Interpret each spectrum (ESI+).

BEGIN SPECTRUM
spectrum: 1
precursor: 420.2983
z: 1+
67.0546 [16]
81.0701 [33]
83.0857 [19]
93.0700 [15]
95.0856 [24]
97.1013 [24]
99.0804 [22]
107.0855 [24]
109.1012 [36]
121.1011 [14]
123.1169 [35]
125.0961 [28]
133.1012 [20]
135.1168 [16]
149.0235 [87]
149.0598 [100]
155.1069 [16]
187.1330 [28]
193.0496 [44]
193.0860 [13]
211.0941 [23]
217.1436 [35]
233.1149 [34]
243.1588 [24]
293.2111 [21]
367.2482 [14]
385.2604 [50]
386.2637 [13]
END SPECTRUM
Neutral losses: H2O + NH3 to 385.2604. Small ions: 135.1168 C10H15+, 133.1012 C10H13+, 123.1169 C9H15+, 121.1011 C9H13+, 109.1012 C8H13+, 107.0855 C8H11+, 97.1013 C7H13+, 95.0856 C7H11+, 93.0700 C7H9+, 83.0857 C6H11+, 81.0701 C6H9+, 67.0546 C5H7+. RT 3.3 min.

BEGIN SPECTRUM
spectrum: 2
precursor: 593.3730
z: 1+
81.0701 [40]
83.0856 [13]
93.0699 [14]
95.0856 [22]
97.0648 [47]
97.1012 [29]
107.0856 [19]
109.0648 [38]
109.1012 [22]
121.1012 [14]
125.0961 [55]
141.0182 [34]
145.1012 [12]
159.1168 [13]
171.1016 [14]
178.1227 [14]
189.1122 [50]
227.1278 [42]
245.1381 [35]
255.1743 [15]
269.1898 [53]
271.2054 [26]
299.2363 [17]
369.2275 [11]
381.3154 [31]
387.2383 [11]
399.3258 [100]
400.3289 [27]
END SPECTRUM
Small ions: 159.1168 C12H15+, 145.1012 C11H13+, 121.1012 C9H13+, 109.1012 C8H13+, 107.0856 C8H11+, 97.1012 C7H13+, 95.0856 C7H11+, 93.0699 C7H9+, 83.0856 C6H11+, 81.0701 C6H9+. RT 3.7 min.

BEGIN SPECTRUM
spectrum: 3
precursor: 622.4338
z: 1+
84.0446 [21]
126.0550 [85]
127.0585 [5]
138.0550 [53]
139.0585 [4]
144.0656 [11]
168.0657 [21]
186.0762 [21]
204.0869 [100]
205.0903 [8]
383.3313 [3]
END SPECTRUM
Ion C35H60NO8+, likely [M+H]+ of C35H59NO8; structure open. A better scan would help confirm this. Confidence 0.79. RT 3.4 min.
Peaks: m/z 84.0446 C4H6NO+; m/z 126.0550 C6H8NO2+; m/z 138.0550 C7H8NO2+; m/z 144.0656 C6H10NO3+; m/z 168.0657 C8H10NO3+; m/z 186.0762 C8H12NO4+; m/z 204.0869 C8H14NO5+

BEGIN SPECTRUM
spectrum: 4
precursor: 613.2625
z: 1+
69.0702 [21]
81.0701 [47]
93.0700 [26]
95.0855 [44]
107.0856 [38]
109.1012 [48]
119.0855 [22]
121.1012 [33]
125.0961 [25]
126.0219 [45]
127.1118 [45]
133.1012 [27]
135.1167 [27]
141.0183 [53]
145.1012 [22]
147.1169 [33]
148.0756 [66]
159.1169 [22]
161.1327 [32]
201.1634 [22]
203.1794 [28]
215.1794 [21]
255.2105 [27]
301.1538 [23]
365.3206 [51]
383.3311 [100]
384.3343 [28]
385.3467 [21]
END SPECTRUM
Small ions: 161.1327 C12H17+, 159.1169 C12H15+, 147.1169 C11H15+, 145.1012 C11H13+, 135.1167 C10H15+, 133.1012 C10H13+, 121.1012 C9H13+, 119.0855 C9H11+, 109.1012 C8H13+, 107.0856 C8H11+, 95.0855 C7H11+, 93.0700 C7H9+, 81.0701 C6H9+, 69.0702 C5H9+. RT 3.4 min.

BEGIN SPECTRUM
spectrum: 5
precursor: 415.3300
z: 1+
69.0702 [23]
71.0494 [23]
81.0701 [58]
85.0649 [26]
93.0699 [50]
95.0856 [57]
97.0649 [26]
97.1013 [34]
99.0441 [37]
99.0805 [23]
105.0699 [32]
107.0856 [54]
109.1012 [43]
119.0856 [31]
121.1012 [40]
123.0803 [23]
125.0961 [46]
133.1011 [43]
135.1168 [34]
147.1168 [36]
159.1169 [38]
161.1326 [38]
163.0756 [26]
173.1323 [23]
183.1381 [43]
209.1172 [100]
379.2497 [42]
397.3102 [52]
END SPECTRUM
Small ions: 161.1326 C12H17+, 159.1169 C12H15+, 147.1168 C11H15+, 135.1168 C10H15+, 133.1011 C10H13+, 121.1012 C9H13+, 119.0856 C9H11+, 109.1012 C8H13+, 107.0856 C8H11+, 105.0699 C8H9+, 97.1013 C7H13+, 95.0856 C7H11+, 93.0699 C7H9+, 81.0701 C6H9+, 69.0702 C5H9+. RT 3.4 min.

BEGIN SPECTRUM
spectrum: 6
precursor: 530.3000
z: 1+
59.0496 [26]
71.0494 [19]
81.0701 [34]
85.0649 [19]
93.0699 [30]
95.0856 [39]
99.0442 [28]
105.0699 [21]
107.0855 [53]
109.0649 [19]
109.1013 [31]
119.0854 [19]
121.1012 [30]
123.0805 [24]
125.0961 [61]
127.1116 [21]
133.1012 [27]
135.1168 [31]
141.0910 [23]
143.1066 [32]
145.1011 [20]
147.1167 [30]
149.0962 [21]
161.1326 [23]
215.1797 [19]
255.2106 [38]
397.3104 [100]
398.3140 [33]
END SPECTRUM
Small ions: 161.1326 C12H17+, 147.1167 C11H15+, 145.1011 C11H13+, 135.1168 C10H15+, 133.1012 C10H13+, 121.1012 C9H13+, 119.0854 C9H11+, 109.1013 C8H13+, 107.0855 C8H11+, 105.0699 C8H9+, 95.0856 C7H11+, 93.0699 C7H9+, 81.0701 C6H9+, 59.0496 C3H7O+. RT 3.3 min.

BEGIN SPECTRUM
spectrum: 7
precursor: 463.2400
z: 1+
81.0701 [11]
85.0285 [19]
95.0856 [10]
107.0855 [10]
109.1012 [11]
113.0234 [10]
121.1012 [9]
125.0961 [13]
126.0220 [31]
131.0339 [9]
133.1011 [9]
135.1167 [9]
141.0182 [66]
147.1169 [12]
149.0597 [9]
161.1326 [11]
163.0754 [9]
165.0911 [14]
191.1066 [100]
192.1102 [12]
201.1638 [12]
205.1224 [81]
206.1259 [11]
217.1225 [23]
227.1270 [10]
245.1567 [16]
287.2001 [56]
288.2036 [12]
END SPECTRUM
Small ions: 161.1326 C12H17+, 147.1169 C11H15+, 135.1167 C10H15+, 133.1011 C10H13+, 121.1012 C9H13+, 113.0234 C5H5O3+, 109.1012 C8H13+, 107.0855 C8H11+, 95.0856 C7H11+, 85.0285 C4H5O2+, 81.0701 C6H9+. RT 3.5 min.

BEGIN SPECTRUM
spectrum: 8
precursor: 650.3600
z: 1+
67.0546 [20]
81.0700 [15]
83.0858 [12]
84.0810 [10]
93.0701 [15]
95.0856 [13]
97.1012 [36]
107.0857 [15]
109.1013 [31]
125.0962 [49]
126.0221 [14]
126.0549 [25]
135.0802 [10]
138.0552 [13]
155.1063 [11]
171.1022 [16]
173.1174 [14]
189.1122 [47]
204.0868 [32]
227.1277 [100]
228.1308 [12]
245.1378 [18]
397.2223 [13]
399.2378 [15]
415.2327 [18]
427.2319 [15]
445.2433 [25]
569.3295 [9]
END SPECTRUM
Small ions: 109.1013 C8H13+, 107.0857 C8H11+, 97.1012 C7H13+, 95.0856 C7H11+, 93.0701 C7H9+, 84.0810 C5H10N+, 83.0858 C6H11+, 81.0700 C6H9+, 67.0546 C5H7+. RT 3.5 min.

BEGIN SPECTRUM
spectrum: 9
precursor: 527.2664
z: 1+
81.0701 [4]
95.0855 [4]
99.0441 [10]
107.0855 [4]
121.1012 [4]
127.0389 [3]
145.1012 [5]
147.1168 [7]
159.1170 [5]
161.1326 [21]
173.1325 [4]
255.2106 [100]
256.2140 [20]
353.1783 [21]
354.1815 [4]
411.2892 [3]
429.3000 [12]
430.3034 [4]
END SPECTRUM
Small ions: 161.1326 C12H17+, 147.1168 C11H15+. RT 3.6 min.

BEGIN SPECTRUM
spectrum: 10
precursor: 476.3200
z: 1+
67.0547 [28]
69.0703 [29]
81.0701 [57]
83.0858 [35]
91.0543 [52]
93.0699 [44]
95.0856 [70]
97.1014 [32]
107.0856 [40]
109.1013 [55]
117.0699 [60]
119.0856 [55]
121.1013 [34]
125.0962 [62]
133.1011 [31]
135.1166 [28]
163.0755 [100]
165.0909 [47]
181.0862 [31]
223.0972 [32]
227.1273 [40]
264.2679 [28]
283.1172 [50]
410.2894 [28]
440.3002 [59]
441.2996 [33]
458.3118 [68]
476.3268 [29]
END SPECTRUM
Tentative composition C24H46NO8+. A better scan would help confirm this. Confidence 0.71. RT 3.8 min.
Peaks: m/z 67.0547 C5H7+; m/z 69.0703 C5H9+; m/z 81.0701 C6H9+; m/z 83.0858 C6H11+; m/z 91.0543 C7H7+; m/z 93.0699 C7H9+; m/z 95.0856 C7H11+; m/z 97.1014 C7H13+; m/z 107.0856 C8H11+; m/z 109.1013 C8H13+; m/z 117.0699 C9H9+; m/z 119.0856 C9H11+; m/z 121.1013 C9H13+; m/z 125.0962 C8H13O+; m/z 133.1011 C10H13+; m/z 135.1166 C10H15+; m/z 163.0755 C10H11O2+; m/z 165.0909 C10H13O2+; m/z 181.0862 C10H13O3+; m/z 223.0972 C12H15O4+; m/z 227.1273 C12H19O4+; m/z 264.2679 C18H34N+; m/z 410.2894 C23H40NO5+ (loss of CH6O3); m/z 440.3002 C24H42NO6+ (loss of 2 H2O); m/z 458.3118 C24H44NO7+ (loss of H2O); m/z 476.3268 C24H46NO8+ (precursor)

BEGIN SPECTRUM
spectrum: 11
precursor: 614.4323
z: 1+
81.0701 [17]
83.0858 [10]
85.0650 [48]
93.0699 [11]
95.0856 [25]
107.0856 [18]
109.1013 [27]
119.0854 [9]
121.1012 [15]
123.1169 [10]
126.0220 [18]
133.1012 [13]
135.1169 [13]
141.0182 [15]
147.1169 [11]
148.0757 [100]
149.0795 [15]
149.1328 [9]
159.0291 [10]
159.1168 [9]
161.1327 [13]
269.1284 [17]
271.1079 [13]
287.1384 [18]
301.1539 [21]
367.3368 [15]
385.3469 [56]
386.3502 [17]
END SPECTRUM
Small ions: 161.1327 C12H17+, 159.1168 C12H15+, 149.1328 C11H17+, 147.1169 C11H15+, 135.1169 C10H15+, 133.1012 C10H13+, 123.1169 C9H15+, 121.1012 C9H13+, 119.0854 C9H11+, 109.1013 C8H13+, 107.0856 C8H11+, 95.0856 C7H11+, 93.0699 C7H9+, 83.0858 C6H11+, 81.0701 C6H9+. RT 3.4 min.

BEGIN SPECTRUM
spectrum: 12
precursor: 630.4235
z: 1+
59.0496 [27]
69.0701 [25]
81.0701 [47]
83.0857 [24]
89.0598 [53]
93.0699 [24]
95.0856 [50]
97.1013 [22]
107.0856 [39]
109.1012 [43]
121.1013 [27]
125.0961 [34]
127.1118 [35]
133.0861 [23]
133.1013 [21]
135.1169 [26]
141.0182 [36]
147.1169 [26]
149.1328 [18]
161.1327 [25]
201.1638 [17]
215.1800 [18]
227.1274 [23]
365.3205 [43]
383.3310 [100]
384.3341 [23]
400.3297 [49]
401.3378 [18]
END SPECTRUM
Tentative composition C33H60NO10+. Confidence 0.78. RT 3.5 min.
Peaks: m/z 59.0496 C3H7O+; m/z 69.0701 C5H9+; m/z 81.0701 C6H9+; m/z 83.0857 C6H11+; m/z 89.0598 C4H9O2+; m/z 93.0699 C7H9+; m/z 95.0856 C7H11+; m/z 97.1013 C7H13+; m/z 107.0856 C8H11+; m/z 109.1012 C8H13+; m/z 121.1013 C9H13+; m/z 125.0961 C8H13O+; m/z 127.1118 C8H15O+; m/z 133.0861 C6H13O3+; m/z 133.1013 C10H13+; m/z 135.1169 C10H15+; m/z 141.0182 C6H5O4+; m/z 147.1169 C11H15+; m/z 149.1328 C11H17+; m/z 161.1327 C12H17+; m/z 201.1638 C15H21+; m/z 215.1800 C16H23+; m/z 227.1274 C12H19O4+

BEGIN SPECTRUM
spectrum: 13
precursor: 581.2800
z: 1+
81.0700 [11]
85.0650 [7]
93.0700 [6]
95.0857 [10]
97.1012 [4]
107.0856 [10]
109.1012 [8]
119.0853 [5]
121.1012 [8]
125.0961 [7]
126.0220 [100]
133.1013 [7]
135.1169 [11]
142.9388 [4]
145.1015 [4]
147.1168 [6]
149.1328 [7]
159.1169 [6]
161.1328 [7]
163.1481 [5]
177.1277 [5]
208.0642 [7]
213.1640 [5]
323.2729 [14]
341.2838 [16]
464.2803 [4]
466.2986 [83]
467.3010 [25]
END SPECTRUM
Small ions: 161.1328 C12H17+, 159.1169 C12H15+, 149.1328 C11H17+, 147.1168 C11H15+, 135.1169 C10H15+, 133.1013 C10H13+, 121.1012 C9H13+, 109.1012 C8H13+, 107.0856 C8H11+, 95.0857 C7H11+, 93.0700 C7H9+, 81.0700 C6H9+. RT 3.8 min.

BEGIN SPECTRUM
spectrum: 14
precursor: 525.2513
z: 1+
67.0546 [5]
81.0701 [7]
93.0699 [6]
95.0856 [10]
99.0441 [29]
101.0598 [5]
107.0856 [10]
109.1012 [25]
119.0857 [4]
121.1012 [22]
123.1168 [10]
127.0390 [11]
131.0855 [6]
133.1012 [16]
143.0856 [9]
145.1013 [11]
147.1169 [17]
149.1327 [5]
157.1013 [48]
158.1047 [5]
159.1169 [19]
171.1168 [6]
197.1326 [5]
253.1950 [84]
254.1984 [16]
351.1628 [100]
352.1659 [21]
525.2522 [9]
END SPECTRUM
Ion C27H41O8S+, likely [M+H]+ of C27H40O8S; structure open. Confidence 0.80. RT 3.5 min.
Peaks: m/z 67.0546 C5H7+; m/z 81.0701 C6H9+; m/z 93.0699 C7H9+; m/z 95.0856 C7H11+; m/z 99.0441 C5H7O2+; m/z 101.0598 C5H9O2+; m/z 107.0856 C8H11+; m/z 109.1012 C8H13+; m/z 119.0857 C9H11+; m/z 121.1012 C9H13+; m/z 123.1168 C9H15+; m/z 127.0390 C6H7O3+; m/z 131.0855 C10H11+; m/z 133.1012 C10H13+; m/z 143.0856 C11H11+; m/z 145.1013 C11H13+; m/z 147.1169 C11H15+; m/z 149.1327 C11H17+; m/z 157.1013 C12H13+; m/z 159.1169 C12H15+; m/z 171.1168 C13H15+; m/z 197.1326 C15H17+; m/z 253.1950 C19H25+; m/z 351.1628 C19H27O4S+ (loss of C8H14O4); m/z 525.2522 C27H41O8S+ (precursor)
Candidates for C27H40O8S [M+H]+, with the chance of each: CC1C2C(CC3C4CC=C5CC(OS(=O)(=O)O)CCC5(C)C4CCC32C)OC12CCC(C(=O)O)CO2 (in silico) 0.11; CC1C2C(CC3C4CC=C5CC(OS(=O)(=O)O)CCC5(C)C4CCC32C)OC12CCC(C)(C(=O)O)O2 (in silico) 0.03; not listed 0.86

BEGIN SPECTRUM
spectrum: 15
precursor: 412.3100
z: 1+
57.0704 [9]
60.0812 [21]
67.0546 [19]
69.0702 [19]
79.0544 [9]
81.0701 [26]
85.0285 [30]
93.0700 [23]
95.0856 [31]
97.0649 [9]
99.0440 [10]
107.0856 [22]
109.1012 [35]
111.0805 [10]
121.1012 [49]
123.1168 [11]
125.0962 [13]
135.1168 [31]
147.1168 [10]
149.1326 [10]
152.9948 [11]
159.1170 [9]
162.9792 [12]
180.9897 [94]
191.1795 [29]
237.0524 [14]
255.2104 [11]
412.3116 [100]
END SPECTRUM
Small ions: 159.1170 C12H15+, 149.1326 C11H17+, 147.1168 C11H15+, 135.1168 C10H15+, 123.1168 C9H15+, 121.1012 C9H13+, 109.1012 C8H13+, 107.0856 C8H11+, 95.0856 C7H11+, 93.0700 C7H9+, 85.0285 C4H5O2+, 81.0701 C6H9+, 79.0544 C6H7+, 69.0702 C5H9+, 67.0546 C5H7+, 60.0812 C3H10N+, 57.0704 C4H9+. Often a marker: 85.0285 (the acylcarnitine marker); isomers are possible. RT 3.7 min.

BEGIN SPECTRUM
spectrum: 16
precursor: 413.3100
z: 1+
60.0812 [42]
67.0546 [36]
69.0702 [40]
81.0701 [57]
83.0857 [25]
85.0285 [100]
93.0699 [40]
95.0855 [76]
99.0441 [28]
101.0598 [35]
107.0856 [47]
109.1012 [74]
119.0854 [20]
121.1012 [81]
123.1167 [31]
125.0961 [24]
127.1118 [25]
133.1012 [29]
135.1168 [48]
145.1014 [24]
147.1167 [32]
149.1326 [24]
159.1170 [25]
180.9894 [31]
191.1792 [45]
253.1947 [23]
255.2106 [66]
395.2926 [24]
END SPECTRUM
Small ions: 159.1170 C12H15+, 149.1326 C11H17+, 147.1167 C11H15+, 145.1014 C11H13+, 135.1168 C10H15+, 133.1012 C10H13+, 123.1167 C9H15+, 121.1012 C9H13+, 119.0854 C9H11+, 109.1012 C8H13+, 107.0856 C8H11+, 95.0855 C7H11+, 93.0699 C7H9+, 85.0285 C4H5O2+, 83.0857 C6H11+, 81.0701 C6H9+, 69.0702 C5H9+, 67.0546 C5H7+, 60.0812 C3H10N+. Often a marker: 85.0285 (the acylcarnitine marker); isomers are possible. RT 3.6 min.

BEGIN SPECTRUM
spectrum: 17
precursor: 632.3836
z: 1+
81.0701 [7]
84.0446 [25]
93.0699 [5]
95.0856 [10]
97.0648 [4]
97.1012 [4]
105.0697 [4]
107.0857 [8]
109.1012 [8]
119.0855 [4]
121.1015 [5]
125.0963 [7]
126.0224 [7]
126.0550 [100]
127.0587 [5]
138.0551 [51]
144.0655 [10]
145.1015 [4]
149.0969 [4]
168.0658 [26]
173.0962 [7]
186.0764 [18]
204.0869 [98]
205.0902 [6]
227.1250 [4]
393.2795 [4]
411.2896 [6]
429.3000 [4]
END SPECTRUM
Tentative composition C35H54NO9+. Confidence 0.81. RT 3.3 min.
Peaks: m/z 81.0701 C6H9+; m/z 84.0446 C4H6NO+; m/z 93.0699 C7H9+; m/z 95.0856 C7H11+; m/z 107.0857 C8H11+; m/z 109.1012 C8H13+; m/z 121.1015 C9H13+; m/z 125.0963 C8H13O+; m/z 126.0550 C6H8NO2+; m/z 138.0551 C7H8NO2+; m/z 144.0655 C6H10NO3+; m/z 168.0658 C8H10NO3+; m/z 173.0962 C12H13O+; m/z 186.0764 C8H12NO4+; m/z 204.0869 C8H14NO5+; m/z 393.2795 C27H37O2+; m/z 411.2896 C27H39O3+; m/z 429.3000 C27H41O4+

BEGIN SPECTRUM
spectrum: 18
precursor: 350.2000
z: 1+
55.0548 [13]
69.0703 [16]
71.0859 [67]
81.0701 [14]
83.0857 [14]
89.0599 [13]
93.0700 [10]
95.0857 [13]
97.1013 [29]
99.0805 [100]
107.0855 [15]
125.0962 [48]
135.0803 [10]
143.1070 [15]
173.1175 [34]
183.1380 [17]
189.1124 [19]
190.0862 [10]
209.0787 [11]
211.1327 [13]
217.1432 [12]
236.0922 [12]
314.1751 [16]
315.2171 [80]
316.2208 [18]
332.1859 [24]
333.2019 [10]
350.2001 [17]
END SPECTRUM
Tentative composition C16H32NO5S+. Confidence 0.57. RT 3.6 min.
Peaks: m/z 55.0548 C4H7+; m/z 69.0703 C5H9+; m/z 71.0859 C5H11+; m/z 81.0701 C6H9+; m/z 83.0857 C6H11+; m/z 89.0599 C4H9O2+; m/z 93.0700 C7H9+; m/z 95.0857 C7H11+; m/z 97.1013 C7H13+; m/z 99.0805 C6H11O+; m/z 107.0855 C8H11+; m/z 125.0962 C8H13O+; m/z 135.0803 C9H11O+; m/z 143.1070 C8H15O2+; m/z 173.1175 C9H17O3+ (loss of C7H15NO2S); m/z 183.1380 C11H19O2+ (loss of C5H13NO3S); m/z 189.1124 C9H17O4+ (loss of C7H15NOS); m/z 190.0862 C11H12NO2+ (loss of C5H20O3S); m/z 211.1327 C12H19O3+ (loss of C4H13NO2S); m/z 217.1432 C11H21O4+ (loss of C5H11NOS); m/z 350.2001 C16H32NO5S+ (precursor)

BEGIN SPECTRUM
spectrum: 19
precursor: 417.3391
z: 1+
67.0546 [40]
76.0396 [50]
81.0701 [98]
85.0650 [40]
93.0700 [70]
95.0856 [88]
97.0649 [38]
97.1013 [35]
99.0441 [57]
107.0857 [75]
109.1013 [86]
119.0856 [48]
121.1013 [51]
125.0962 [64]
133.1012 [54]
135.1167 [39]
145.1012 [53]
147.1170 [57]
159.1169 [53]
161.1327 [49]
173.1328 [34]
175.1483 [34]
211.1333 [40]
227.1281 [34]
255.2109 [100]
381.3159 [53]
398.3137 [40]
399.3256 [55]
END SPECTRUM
Tentative composition C27H45O3+. Confidence 0.60. RT 3.4 min.
Peaks: m/z 67.0546 C5H7+; m/z 81.0701 C6H9+; m/z 85.0650 C5H9O+; m/z 93.0700 C7H9+; m/z 95.0856 C7H11+; m/z 97.0649 C6H9O+; m/z 97.1013 C7H13+; m/z 99.0441 C5H7O2+; m/z 107.0857 C8H11+; m/z 109.1013 C8H13+; m/z 119.0856 C9H11+; m/z 121.1013 C9H13+; m/z 125.0962 C8H13O+; m/z 133.1012 C10H13+; m/z 135.1167 C10H15+; m/z 145.1012 C11H13+; m/z 147.1170 C11H15+; m/z 159.1169 C12H15+; m/z 161.1327 C12H17+; m/z 173.1328 C13H17+; m/z 175.1483 C13H19+; m/z 211.1333 C12H19O3+; m/z 255.2109 C19H27+ (loss of C8H18O3); m/z 381.3159 C27H41O+ (loss of 2 H2O); m/z 399.3256 C27H43O2+ (loss of H2O)
Candidates for C27H44O3 [M+H]+, with the chance of each: C=C(CO)CCC1OC2CC3C4CCC5CC(O)CCC5(C)C4CCC3(C)C2C1C 0.13; Secalciferol, C=C1CCC(O)CC1=CC=C1CCCC2(C)C1CCC2C(C)CCC(O)C(C)(C)O 0.09; epoxy-7alpha-hydroxycholesterol, CC(CCC1OC1(C)C)C1CCC2C3C(O)C=C4CC(O)CCC4(C)C3CCC12C 0.04; not listed 0.74

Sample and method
Organism: Homo sapiens
Instrument: Q Exactive
Extract: ethanol-water (9:1)
Time: day 5
Method: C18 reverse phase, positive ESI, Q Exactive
Material: feces
